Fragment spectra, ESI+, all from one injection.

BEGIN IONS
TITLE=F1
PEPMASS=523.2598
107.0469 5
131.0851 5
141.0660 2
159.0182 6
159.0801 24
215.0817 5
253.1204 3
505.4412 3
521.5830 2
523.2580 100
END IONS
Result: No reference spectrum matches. No confident formula. Fragments with one fitting formula: 131.0851 C10H11+. Retention 323 s.

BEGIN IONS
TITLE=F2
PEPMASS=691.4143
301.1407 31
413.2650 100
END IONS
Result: Tentative composition C40H60NaO8+. A better scan would help confirm this. Confidence 0.84. Retention 324 s.

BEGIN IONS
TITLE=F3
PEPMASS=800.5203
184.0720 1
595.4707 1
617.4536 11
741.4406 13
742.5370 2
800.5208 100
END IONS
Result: Tentatively the lipid PC 36:6 (C44H76NO8P, [M+Na]+). Confidence 0.60. Retention 336 s.
Annotated peaks: 741.4406: C41H67NaO8P+ (loss of C3H9N); 800.5208: precursor

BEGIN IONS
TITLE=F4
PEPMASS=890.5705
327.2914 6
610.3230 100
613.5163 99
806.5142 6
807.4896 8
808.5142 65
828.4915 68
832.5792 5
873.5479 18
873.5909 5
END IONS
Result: The ion is C46H85NO13P+. Likely class: Glycerophospholipids. Confidence 0.98. Retention 339 s.
Annotated peaks: 613.5163: C40H69O4+; 806.5142: C41H77NO12P+ (loss of C5H8O); 873.5479: C46H82O13P+ (loss of NH3)

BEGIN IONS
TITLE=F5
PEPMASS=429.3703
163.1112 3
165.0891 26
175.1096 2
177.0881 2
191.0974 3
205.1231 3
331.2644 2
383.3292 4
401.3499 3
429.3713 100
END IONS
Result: Tentative composition C29H49O2+. Retention 347 s.

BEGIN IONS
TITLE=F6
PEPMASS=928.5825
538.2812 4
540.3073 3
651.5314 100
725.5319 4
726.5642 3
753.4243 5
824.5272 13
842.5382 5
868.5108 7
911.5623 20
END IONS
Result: Tentatively the lipid PI 40:6 (C49H83O13P, [M+NH4]+). A better scan would help confirm this. Confidence 0.52. Retention 352 s.
Annotated peaks: 911.5623: C49H84O13P+ (loss of NH3)

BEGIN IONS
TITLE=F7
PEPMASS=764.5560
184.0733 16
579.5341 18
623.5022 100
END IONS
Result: Tentative composition C44H79NO7P+. The call may need more than this one scan. Confidence 0.52. Retention 376 s.
Annotated peaks: 184.0733: C5H15NO4P+; 579.5341: C37H71O4+

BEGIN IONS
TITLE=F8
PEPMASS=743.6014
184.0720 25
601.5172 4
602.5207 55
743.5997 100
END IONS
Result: Tentative composition C42H84N2O6P+. A better scan would help confirm this. Retention 391 s.

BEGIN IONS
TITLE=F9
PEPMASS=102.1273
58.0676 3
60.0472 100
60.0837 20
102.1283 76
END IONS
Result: Tentative composition C6H16N+. Retention 440 s.

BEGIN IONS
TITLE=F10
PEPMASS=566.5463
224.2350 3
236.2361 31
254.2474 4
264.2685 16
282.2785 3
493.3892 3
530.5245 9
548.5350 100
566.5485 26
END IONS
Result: Tentatively the lipid Cer 36:1;O2 (C36H71NO3, [M+H]+). Confidence 0.64. Retention 451 s.
Annotated peaks: 236.2361: C16H30N+; 254.2474: C16H32NO+; 264.2685: C18H34N+; 548.5350: C36H70NO2+ (loss of H2O); 566.5485: precursor

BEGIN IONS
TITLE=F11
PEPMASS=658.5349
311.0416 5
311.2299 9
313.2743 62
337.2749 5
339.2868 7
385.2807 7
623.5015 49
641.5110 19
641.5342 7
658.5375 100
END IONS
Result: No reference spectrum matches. No confident formula. Precursor loses NH3 to 641.5110. Retention 451 s.

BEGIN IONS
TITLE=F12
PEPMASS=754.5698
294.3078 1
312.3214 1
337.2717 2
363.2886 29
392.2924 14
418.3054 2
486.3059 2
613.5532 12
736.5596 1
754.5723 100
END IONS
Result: Tentatively the lipid PE O-38:4 (C43H80NO7P, [M+H]+). Confidence 0.60. Retention 456 s.
Annotated peaks: 337.2717: C21H37O3+; 363.2886: C23H39O3+; 418.3054: C22H45NO4P+; 613.5532: C41H73O3+; 736.5596: C43H79NO6P+ (loss of H2O); 754.5723: precursor

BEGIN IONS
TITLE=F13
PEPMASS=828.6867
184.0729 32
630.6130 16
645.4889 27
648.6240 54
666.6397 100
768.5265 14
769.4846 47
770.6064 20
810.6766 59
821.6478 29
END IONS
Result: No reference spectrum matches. No confident formula. Precursor loses H2O to 810.6766, C6H12O6 to 648.6240. Retention 465 s.

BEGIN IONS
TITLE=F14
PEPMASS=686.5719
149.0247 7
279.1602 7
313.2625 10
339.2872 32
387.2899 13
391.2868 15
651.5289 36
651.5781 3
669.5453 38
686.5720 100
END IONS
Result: Tentative composition C43H76NO5+. Likely class: Glycerolipids. Confidence 0.83. Retention 467 s.
Annotated peaks: 279.1602: C16H23O4+; 339.2872: C21H39O3+; 387.2899: C25H39O3+; 651.5289: C43H71O4+ (loss of H2O + NH3); 669.5453: C43H73O5+ (loss of NH3); 686.5720: precursor

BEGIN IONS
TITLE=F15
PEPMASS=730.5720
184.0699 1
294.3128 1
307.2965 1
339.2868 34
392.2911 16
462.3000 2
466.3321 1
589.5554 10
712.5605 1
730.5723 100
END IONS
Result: Tentatively the lipid PE O-36:2 (C41H80NO7P, [M+H]+). Confidence 0.55. Retention 469 s.
Annotated peaks: 339.2868: C21H39O3+; 462.3000: C23H45NO6P+; 589.5554: C39H73O3+; 730.5723: precursor

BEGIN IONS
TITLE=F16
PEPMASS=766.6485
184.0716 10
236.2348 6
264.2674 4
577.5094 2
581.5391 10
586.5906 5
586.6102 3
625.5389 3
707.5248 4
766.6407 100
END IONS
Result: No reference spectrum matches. No confident formula. Retention 480 s.

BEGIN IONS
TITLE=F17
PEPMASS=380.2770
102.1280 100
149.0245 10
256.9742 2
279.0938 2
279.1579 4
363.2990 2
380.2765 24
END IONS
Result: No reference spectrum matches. Ranked ion formulas (unconfirmed): C22H38NO4+ (score 0.28, explains 50%). Fragments with one fitting formula: 102.1280 C6H16N+. Retention 481 s.

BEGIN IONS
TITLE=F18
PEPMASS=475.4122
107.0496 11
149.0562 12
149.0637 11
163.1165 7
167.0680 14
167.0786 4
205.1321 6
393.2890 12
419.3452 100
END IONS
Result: The ion is C31H55O3+. A better scan would help confirm this. Retention 493 s.

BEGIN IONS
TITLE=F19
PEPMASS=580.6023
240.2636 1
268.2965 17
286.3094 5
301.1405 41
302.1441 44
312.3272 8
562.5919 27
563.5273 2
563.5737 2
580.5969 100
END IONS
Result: Ion C38H78NO2+, likely [M+H]+ of C38H77NO2; structure open. Retention 511 s.

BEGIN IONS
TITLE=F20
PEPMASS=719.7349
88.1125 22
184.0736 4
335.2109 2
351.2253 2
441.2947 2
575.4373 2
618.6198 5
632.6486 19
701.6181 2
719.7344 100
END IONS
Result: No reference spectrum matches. Ranked ion formulas (unconfirmed): C47H95N2O2+ (score 0.31, explains 46%). Fragments with one fitting formula: 88.1125 C5H14N+. Retention 520 s.

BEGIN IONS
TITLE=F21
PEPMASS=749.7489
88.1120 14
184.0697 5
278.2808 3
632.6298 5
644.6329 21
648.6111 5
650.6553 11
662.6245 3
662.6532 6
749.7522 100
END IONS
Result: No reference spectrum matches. Ranked ion formulas (unconfirmed): C48H97N2O3+ (score 0.14, explains 43%). Fragments with one fitting formula: 88.1120 C5H14N+. Retention 520 s.

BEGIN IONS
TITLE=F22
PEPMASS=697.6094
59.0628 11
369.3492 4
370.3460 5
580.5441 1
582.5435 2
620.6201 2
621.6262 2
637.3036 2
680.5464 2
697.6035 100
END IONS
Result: The ion is C41H81N2O6+. This ion alone may not settle the call. Confidence 0.93. Retention 525 s.
Annotated peaks: 370.3460: C26H44N+; 580.5441: C40H70NO+; 582.5435: C36H72NO4+; 697.6035: precursor

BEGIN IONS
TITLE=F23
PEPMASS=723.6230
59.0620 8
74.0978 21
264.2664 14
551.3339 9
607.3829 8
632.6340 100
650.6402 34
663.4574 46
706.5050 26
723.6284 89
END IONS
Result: The ion is C43H83N2O6+. This ion alone may not settle the call. Retention 535 s.

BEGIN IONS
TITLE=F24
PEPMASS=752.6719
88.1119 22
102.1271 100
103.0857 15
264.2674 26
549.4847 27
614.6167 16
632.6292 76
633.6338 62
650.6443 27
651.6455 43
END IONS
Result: Tentative composition C46H90NO6+. A better scan would help confirm this. Confidence 0.77. Retention 536 s.
Annotated peaks: 264.2674: C18H34N+; 549.4847: C35H65O4+; 632.6292: C42H82NO2+; 650.6443: C42H84NO3+

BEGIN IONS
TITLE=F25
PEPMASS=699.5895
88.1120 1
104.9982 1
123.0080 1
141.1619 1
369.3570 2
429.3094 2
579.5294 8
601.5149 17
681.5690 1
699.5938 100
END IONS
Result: Reads as inorganic or metal-containing ion. Confidence 0.80. Retention 547 s.

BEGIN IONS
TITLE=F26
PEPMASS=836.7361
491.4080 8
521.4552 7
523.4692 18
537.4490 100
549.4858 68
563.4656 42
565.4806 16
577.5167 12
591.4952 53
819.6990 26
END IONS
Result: Ion C51H98NO7+, likely [M+NH4]+ of C51H94O7; structure open. Likely class: Glycerolipids. Confidence 0.98. Retention 555 s.
Annotated peaks: 491.4080: C31H55O4+; 521.4552: C33H61O4+; 523.4692: C33H63O4+; 537.4490: C33H61O5+; 549.4858: C35H65O4+; 563.4656: C35H63O5+; 565.4806: C35H65O5+; 577.5167: C37H69O4+; 591.4952: C37H67O5+

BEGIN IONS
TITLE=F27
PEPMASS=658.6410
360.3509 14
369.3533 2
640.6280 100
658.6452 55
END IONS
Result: The ion is C42H85NNaO2+. This ion alone may not settle the call. Retention 559 s.

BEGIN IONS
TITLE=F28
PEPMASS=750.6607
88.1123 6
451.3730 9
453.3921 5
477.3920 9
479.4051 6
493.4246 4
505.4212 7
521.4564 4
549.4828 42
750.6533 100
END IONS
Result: The ion is C46H88NO6+. Likely class: Glycerolipids. A better scan would help confirm this. Confidence 0.93. Retention 570 s.
Annotated peaks: 453.3921: C28H53O4+; 477.3920: C30H53O4+; 479.4051: C30H55O4+; 493.4246: C31H57O4+; 505.4212: C32H57O4+; 521.4564: C33H61O4+; 549.4828: C35H65O4+; 750.6533: precursor

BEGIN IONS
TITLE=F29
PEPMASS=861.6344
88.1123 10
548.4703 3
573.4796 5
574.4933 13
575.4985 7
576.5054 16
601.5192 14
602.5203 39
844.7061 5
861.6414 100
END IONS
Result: Tentative composition C53H90KO6+. Retention 577 s.
Annotated peaks: 573.4796: C39H66K+; 574.4933: C37H66O4+•; 575.4985: C37H67O4+; 576.5054: C39H69K+•; 601.5192: C39H69O4+; 602.5203: C41H71K+•; 861.6414: precursor

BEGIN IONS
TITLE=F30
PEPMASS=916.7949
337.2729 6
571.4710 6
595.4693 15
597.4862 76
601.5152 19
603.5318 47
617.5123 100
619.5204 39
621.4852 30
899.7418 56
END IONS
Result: Ion C57H106NO7+, likely [M+NH4]+ of C57H102O7; structure open. Retention 578 s.

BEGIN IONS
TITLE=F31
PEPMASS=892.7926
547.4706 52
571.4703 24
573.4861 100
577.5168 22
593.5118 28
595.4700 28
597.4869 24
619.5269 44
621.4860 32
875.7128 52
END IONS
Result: Tentative composition C55H106NO7+. Retention 588 s.

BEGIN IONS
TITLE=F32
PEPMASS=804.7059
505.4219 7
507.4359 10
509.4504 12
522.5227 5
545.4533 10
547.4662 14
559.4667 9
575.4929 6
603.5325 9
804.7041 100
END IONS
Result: The ion is C50H94NO6+. Likely class: Glycerolipids. Confidence 0.98. Retention 590 s.
Annotated peaks: 505.4219: C32H57O4+; 522.5227: C34H68NO2+; 545.4533: C35H61O4+; 575.4929: C36H65NO4+•; 603.5325: C39H71O4+; 804.7041: precursor

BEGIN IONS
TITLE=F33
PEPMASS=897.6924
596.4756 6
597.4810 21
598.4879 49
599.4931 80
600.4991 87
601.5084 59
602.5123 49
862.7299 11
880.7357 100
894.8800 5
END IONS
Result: Tentative composition C57H94NaO6+. This ion alone may not settle the call. Retention 593 s.

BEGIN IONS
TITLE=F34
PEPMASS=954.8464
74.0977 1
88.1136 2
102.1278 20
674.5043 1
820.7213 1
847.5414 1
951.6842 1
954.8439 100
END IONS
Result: Tentative composition C61H112NO6+. A better scan would help confirm this. Confidence 0.75. Retention 606 s.

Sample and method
Sample origin: Homo sapiens
Treatment: subcutaneous leptin
Clinical group: fatty liver disease (NAFLD)
Method: positive mode QTOF
Material: serum
Time: 12 months
Project: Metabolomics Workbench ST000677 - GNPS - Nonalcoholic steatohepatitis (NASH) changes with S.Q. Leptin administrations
